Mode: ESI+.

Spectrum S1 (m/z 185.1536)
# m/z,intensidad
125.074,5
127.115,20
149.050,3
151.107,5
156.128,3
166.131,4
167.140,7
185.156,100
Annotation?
Ion formula probably C11H21O2+. tR 7.3 min.

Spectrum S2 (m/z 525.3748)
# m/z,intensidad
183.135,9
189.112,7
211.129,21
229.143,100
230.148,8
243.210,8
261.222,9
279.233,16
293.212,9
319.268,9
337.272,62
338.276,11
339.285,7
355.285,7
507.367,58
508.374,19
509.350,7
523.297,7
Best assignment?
Precursor loses H2O to 507.367. Formula candidates: C28H54NaO7+ (score 0.64, explains 89%). If right, neutral C28H54O7, [M+Na]+. If C28H54NaO7+: main product ions: 509.350 C27H50NaO7+, 507.367 C28H52NaO6+, 339.285 C19H40NaO3+, 293.212 C16H30NaO3+, 279.233 C18H31O2+, 211.129 C10H20NaO3+, 189.112 C9H17O4+, 183.135 C9H20NaO2+. tR 7.4 min.

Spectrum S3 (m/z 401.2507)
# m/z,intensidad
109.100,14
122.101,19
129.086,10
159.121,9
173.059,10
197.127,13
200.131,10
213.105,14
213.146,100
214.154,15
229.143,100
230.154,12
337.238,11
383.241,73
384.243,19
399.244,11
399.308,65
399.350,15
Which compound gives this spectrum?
Precursor loses H2O to 383.241, CH2O2 + H2O to 337.238. tR 7.3 min.

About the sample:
Organism: Homo sapiens
MS platform: maXis
Study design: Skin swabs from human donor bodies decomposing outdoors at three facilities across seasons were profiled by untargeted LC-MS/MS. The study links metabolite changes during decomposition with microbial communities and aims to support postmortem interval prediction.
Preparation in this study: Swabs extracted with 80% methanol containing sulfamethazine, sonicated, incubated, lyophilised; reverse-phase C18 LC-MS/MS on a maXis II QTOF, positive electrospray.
Clinical group: deceased
Treatment: decomposition of donor body outdoors
Material: skin swab
Method: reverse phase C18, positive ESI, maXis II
Extract: 80% methanol
Dataset: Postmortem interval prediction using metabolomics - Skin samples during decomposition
